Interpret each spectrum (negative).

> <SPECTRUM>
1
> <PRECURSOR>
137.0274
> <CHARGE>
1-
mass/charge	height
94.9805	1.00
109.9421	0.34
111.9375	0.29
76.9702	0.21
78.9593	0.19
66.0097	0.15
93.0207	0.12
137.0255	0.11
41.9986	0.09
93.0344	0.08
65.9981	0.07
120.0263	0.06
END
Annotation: Reads as inorganic or metal-containing ion. Confidence 0.80. tR 435 s. CE 30.

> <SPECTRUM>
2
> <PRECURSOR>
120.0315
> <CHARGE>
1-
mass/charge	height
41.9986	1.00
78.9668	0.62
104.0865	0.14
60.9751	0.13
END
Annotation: Composition C4H2N5-; not identified further. This scan alone may not settle the call. Much of the strong signal is not assigned to this ion. tR 435 s. CE 30.

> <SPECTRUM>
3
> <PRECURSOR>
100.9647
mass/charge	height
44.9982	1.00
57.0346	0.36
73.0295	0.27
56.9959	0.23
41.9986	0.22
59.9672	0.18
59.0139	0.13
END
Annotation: Formula: undetermined. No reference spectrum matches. The spectrum may be mixed. tR 435 s. CE 30.

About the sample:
Acquired on: Thermo Orbitrap Exploris 120
Sample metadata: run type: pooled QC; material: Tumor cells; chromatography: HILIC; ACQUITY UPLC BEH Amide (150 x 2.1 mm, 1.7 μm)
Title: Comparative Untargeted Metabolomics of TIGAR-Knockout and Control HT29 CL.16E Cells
